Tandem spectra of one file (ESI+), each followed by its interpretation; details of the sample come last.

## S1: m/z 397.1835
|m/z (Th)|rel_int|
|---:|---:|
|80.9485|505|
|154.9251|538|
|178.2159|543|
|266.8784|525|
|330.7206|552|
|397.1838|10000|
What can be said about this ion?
The ion is C18H30NaO8+. This ion alone may not settle the call. Retention 452 s. Energy setting: 40.

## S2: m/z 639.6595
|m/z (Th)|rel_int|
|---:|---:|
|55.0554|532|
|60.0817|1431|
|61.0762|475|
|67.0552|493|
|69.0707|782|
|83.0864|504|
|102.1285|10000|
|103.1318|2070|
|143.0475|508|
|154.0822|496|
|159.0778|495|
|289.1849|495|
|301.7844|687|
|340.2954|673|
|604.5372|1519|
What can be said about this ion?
Small ions: 102.1285 C6H16N+, 83.0864 C6H11+, 69.0707 C5H9+. Retention 469 s. Energy setting: 40.

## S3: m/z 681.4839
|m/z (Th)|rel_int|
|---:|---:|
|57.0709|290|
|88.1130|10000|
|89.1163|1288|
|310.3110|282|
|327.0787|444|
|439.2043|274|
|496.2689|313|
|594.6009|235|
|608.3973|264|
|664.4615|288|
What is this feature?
Best ion formula, uncertain: C42H67NO4P+. Class: Organic phosphoric acids and derivatives. The selected precursor is its M+1 isotope peak. (p = 0.83) The spectrum may be mixed. Retention 445 s. Energy setting: 40.

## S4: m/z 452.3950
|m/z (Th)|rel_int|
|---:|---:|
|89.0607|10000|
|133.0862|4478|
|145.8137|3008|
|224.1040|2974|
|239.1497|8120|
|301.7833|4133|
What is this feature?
Tentatively CCCCCCCCCCCCCCOCCOCCOCCOCCOCCO or a related isomer (C24H50O6, [M+NH4]+). Class: Organooxygen compounds. (p = 0.51). Retention 470 s. Energy setting: 40.
Candidates for C24H50O6 [M+NH4]+, with the chance of each: CCCCCCCCCCCCCCOCCOCCOCCOCCOCCO, p=32%; none of these, p=68%
Peak formulas, by exact mass: 239.1497: C10H23O6+

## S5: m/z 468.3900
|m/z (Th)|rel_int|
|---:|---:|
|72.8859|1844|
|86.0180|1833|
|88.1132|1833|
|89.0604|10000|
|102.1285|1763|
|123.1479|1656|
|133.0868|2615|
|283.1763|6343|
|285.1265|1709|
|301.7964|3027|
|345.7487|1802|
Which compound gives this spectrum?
Best ion formula, uncertain: C24H54NO7+. (p = 0.63). Retention 450 s. Energy setting: 40.
Candidates for C24H50O7 [M+NH4]+, with the chance of each: Hexaethylene glycol monododecyl ether, CCCCCCCCCCCCOCCOCCOCCOCCOCCOCCO, p=28%; none of these, p=72%
Peak formulas, by exact mass: 283.1763: C12H27O7+ loss of C12H27N

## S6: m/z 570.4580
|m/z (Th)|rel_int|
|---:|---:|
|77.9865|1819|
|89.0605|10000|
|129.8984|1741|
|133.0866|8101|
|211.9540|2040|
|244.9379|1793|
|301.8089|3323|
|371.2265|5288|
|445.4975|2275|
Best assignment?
The ion is C29H64NO9+. A better scan would help confirm this. Retention 465 s. Energy setting: 40.

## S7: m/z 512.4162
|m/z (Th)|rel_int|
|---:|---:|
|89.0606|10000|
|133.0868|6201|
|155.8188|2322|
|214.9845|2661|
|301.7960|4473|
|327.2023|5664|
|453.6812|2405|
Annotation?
Ion C26H58NO8+, likely [M+NH4]+ of C26H54O8; structure open. Retention 458 s. Energy setting: 40.

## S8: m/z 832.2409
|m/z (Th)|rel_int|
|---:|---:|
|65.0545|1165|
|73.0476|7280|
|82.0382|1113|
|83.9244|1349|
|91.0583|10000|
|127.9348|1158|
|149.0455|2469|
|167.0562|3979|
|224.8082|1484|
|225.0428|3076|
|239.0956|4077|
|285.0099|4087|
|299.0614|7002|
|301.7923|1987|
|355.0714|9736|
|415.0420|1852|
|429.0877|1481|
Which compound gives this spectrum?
Likely siloxane background ion. (p = 0.95). Retention 453 s. Energy setting: 40.

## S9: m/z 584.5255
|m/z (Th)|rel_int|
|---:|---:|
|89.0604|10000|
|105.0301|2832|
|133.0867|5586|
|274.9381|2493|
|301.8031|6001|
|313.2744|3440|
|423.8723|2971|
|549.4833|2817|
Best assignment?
Best ion formula, uncertain: C35H70NO5+. Retention 454 s. Energy setting: 40.

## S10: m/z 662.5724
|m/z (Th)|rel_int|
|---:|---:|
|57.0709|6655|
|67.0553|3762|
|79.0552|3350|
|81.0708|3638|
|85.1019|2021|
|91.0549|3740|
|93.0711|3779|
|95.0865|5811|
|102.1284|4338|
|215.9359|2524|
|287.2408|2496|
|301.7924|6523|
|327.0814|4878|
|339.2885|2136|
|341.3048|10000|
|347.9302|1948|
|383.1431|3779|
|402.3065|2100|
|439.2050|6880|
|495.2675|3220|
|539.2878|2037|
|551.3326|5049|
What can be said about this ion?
The ion is C41H76NO5+. Retention 467 s. Energy setting: 40.

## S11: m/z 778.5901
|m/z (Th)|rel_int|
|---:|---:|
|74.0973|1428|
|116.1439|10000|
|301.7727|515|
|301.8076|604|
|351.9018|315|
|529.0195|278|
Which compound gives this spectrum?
Small ions: 116.1439 C7H18N+, 74.0973 C4H12N+. Retention 468 s. Energy setting: 40.

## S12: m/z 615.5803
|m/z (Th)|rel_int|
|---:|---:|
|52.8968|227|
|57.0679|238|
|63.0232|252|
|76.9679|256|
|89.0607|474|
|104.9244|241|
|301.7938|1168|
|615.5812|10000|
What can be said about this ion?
Likely inorganic or metal-containing ion. (p = 0.65). Retention 444 s. Energy setting: 40.

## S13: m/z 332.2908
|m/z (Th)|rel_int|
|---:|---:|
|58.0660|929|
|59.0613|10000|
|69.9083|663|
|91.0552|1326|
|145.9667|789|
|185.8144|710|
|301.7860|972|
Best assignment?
Small ions: 91.0552 C7H7+, 58.0660 C3H8N+. Retention 452 s. Energy setting: 40.

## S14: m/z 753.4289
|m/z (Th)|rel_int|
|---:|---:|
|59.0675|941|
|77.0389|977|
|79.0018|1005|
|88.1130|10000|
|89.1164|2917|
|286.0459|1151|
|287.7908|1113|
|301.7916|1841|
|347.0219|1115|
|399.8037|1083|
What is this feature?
Small ions: 88.1130 C5H14N+, 77.0389 C6H5+. Retention 468 s. Energy setting: 40.

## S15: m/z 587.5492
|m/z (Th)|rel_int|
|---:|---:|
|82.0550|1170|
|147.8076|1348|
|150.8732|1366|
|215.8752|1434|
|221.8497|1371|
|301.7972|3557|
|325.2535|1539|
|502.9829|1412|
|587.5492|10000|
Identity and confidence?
Likely inorganic or metal-containing ion. (p = 0.65). Retention 475 s. Energy setting: 40.

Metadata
Instrument: Thermo Q Exactive HF hybrid Orbitrap
Study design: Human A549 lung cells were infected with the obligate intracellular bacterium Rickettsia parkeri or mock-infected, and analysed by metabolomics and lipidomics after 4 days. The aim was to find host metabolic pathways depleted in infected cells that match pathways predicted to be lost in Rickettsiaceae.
Run type: blank
Dataset: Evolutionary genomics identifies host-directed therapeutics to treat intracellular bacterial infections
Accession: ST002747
